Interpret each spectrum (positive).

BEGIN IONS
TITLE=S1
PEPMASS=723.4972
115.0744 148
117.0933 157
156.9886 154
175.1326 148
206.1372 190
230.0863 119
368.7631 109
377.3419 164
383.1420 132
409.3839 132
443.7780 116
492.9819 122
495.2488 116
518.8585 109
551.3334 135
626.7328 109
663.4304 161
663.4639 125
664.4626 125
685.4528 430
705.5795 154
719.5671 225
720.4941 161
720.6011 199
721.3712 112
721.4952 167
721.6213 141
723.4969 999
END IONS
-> Low-mass fragments fit 115.0744 C6H11O2+. It comes off at 14.1 min.

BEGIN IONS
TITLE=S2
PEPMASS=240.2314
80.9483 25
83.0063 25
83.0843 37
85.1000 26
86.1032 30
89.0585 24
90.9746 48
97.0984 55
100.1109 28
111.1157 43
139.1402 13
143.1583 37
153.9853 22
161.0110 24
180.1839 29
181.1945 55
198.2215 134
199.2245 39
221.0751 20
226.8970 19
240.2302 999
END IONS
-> Best ion formula, uncertain: C15H30NO+. It comes off at 14.7 min.

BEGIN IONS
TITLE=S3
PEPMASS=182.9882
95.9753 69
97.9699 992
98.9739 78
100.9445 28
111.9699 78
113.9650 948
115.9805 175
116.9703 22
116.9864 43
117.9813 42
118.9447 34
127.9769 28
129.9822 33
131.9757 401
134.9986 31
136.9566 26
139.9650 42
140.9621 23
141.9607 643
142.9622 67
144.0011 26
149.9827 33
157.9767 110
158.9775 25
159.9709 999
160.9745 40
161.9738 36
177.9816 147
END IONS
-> Likely inorganic or metal-containing ion. It comes off at 15.0 min.

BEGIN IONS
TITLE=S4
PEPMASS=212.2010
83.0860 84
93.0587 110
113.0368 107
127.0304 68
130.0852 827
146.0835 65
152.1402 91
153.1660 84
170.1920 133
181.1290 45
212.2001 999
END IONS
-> Best ion formula, uncertain: C13H26NO+. It comes off at 14.1 min.

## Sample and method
Organism: Mus musculus
MS platform: maXis
Preparation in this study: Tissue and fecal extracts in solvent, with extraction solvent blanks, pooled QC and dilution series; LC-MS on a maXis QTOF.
Study: CalTech murine model autism study
Tags: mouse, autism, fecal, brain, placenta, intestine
